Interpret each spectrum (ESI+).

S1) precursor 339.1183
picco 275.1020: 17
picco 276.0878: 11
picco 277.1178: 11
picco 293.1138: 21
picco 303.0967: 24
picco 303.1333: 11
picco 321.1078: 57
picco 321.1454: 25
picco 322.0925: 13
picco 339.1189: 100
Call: Ion C15H19N2O7+, likely [M+H]+ of C15H18N2O7; structure open. Retention 59 s.

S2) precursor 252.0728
picco 127.0392: 100 <C6H7O3+>
picco 136.0622: 43 <C5H6N5+>
picco 162.0778: 56 <C7H8N5+>
picco 188.0569: 19 <C8H6N5O+>
picco 192.0515: 33 <C7H6N5O2+>
picco 199.0609: 15
picco 206.1168: 19
picco 234.0803: 17
picco 234.1120: 50
picco 252.0722: 43 <C9H10N5O4+ precursor>
Call: [M+H]+ of C9H9N5O4; best candidate, uncertain: 2-(9H-purin-6-ylamino)butanedioic acid, O=C(O)CC(Nc1ncnc2[nH]cnc12)C(=O)O. Class: Carboxylic acids and derivatives. Retention 56 s.
Ranked candidates for C9H9N5O4 [M+H]+: 0.52 2-(9H-purin-6-ylamino)butanedioic acid, O=C(O)CC(Nc1ncnc2[nH]cnc12)C(=O)O; 0.48 something else

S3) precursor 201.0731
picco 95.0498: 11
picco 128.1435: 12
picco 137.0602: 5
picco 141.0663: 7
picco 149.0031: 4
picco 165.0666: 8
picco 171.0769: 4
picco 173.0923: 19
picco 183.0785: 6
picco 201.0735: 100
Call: Fragments with one fitting formula: 171.0769 C7H11N2O3+, 141.0663 C6H9N2O2+. No formula scored well. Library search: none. Retention 53 s.

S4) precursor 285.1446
picco 197.0923: 14 <C9H13N2O3+>
picco 224.1152: 6 <C11H16N2O3+•>
picco 225.1237: 8 <C11H17N2O3+>
picco 226.1306: 4
picco 239.1032: 10 <C11H15N2O4+>
picco 239.1391: 8 <C12H19N2O3+>
picco 252.1105: 12 <C12H16N2O4+•>
picco 267.1018: 3
picco 270.1212: 17 <C12H18N2O5+•>
picco 285.1447: 100 <C13H21N2O5+ precursor>
Call: [M+H]+ of C13H20N2O5, probably Palythene, CC=CNC1=C(OC)C(=NCC(=O)O)CC(O)(CO)C1. Class: Carboxylic acids and derivatives. Retention 55 s.
Ranked candidates for C13H20N2O5 [M+H]+: 0.74 Palythene, CC=CNC1=C(OC)C(=NCC(=O)O)CC(O)(CO)C1; 0.26 something else

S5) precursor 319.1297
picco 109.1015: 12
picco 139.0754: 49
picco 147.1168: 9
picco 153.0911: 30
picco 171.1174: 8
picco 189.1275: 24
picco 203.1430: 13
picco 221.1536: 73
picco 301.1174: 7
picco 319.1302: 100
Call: Neutral losses: H3PO4 to 221.1536. Ranked ion formulas (unconfirmed): C14H24O6P+, score 0.51; C15H24ClO5+, score 0.23. The first would be C14H23O6P as [M+H]+. Assuming C14H24O6P+: fragments: 221.1536 C14H21O2+, 189.1275 C13H17O+, 171.1174 C13H15+, 153.0911 C9H13O2+, 147.1168 C11H15+, 139.0754 C8H11O2+, 109.1015 C8H13+. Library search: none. Retention 63 s.

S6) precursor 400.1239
picco 99.0445: 41 <C5H7O2+>
picco 101.0602: 100 <C5H9O2+>
picco 111.0446: 24 <C6H7O2+>
picco 129.0911: 32 <C7H13O2+>
picco 319.0815: 25 <C16H15O7+>
picco 347.0729: 24
picco 347.1142: 23
picco 365.0846: 45
picco 365.1297: 29
picco 383.0939: 35
Call: Best ion formula, uncertain: C17H22NO10+. Retention 55 s.
Ranked candidates for C17H18O10 [M+NH4]+: 0.19 Chrysoqueen, COc1cc(O)c2c(c1)C(O)C1(O)CC(C)(O)C3OC(=O)OC3C1(O)C2=O; 0.11 CC1C(=O)OC2C(O)C34C5CC(C)C36C(OC(=O)C6O)OC4(C(=O)O5)C12O; 0.70 something else

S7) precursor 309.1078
picco 83.0499: 7 <C5H7O+>
picco 85.0290: 12 <C4H5O2+>
picco 247.1075: 12 <C13H15N2O3+>
picco 263.1047: 12
picco 273.0865: 10
picco 273.1207: 7
picco 291.0977: 39 <C14H15N2O5+>
picco 291.1334: 27
picco 292.0817: 9 <C14H14NO6+>
picco 309.1093: 100 <C14H17N2O6+ precursor>
Call: Ion C14H17N2O6+, likely [M+H]+ of C14H16N2O6; structure open. Retention 59 s.
Ranked candidates for C14H16N2O6 [M+H]+: 0.10 Indicaxanthin, O=C([O-])C1=CC(=CC=[N+]2CCCC2C(=O)O)CC(C(=O)O)N1; 0.90 something else

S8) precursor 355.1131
picco 275.1035: 15 <C14H15N2O4+>
picco 291.0966: 23
picco 292.0822: 9 <C14H14NO6+>
picco 309.1068: 17
picco 319.0922: 26
picco 337.1029: 91 <C15H17N2O7+>
picco 337.1405: 19
picco 338.0851: 14
picco 338.1253: 16
picco 355.1134: 100 <C15H19N2O8+ precursor>
Call: Ion C15H19N2O8+, likely [M+H]+ of C15H18N2O8; structure open. Retention 57 s.

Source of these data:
Source given for the study: environmental samples
Acquired on: Q Exactive
Study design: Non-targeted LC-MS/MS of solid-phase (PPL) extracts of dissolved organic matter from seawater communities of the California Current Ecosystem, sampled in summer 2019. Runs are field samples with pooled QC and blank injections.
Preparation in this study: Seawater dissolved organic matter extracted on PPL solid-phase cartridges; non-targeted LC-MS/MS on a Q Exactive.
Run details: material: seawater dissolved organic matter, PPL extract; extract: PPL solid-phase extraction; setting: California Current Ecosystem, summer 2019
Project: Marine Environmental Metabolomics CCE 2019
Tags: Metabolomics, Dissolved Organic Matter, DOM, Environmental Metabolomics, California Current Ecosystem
